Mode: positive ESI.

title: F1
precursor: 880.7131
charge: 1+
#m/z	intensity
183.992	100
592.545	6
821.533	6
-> Best ion formula, uncertain: C52H99NO7P+. A better scan would help confirm this. Confidence 0.81. Elutes at 1461 s.
Assigned peaks: 592.545 C34H75NO4P+; 183.992 C7H5O4P+•

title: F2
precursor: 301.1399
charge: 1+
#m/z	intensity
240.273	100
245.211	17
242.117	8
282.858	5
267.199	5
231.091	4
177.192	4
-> Best ion formula, uncertain: C16H22NaO4+. This ion alone may not settle the call. Some main peaks are unassigned, so the spectrum may be mixed. Elutes at 1461 s.

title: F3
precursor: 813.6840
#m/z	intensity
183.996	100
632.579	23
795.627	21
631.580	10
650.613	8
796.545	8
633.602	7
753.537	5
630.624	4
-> Best ion formula, uncertain: C47H94N2O6P+. A better scan would help confirm this. Elutes at 1448 s.

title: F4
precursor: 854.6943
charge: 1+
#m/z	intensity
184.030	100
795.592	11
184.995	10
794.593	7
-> Best ion formula, uncertain: C50H97NO7P+. A better scan would help confirm this. Elutes at 1443 s.

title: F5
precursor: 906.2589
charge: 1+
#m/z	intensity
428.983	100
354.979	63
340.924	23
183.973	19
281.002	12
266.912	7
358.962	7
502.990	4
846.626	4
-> Likely siloxane background ion. A better scan would help confirm this. Confidence 0.93. Elutes at 1445 s.

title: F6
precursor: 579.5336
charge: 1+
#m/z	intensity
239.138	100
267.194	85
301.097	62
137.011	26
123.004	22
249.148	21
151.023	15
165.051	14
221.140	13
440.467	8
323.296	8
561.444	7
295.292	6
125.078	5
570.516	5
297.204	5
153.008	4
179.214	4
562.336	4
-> Ion formula C37H71O4+; adduct and structure open. A better scan would help confirm this. Some main peaks are unassigned, so the spectrum may be mixed. Elutes at 1450 s.

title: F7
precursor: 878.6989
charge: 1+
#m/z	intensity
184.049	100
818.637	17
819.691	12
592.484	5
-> Best ion formula, uncertain: C52H97NO7P+. A better scan would help confirm this. Confidence 0.79. Elutes at 1444 s.
Assigned peaks: 592.484 C36H67NO3P+

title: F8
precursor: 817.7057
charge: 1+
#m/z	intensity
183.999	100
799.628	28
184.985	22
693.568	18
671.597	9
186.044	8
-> Best ion formula, uncertain: C47H96N2O6P+. What was isolated is the M+2 isotope of that ion. Elutes at 1450 s.

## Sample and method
Species: Homo sapiens
Instrument: LTQ Velos ETD
Clinical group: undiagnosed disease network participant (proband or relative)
Method: LC-MS/MS lipidomics positive mode
Material: blood plasma
Project: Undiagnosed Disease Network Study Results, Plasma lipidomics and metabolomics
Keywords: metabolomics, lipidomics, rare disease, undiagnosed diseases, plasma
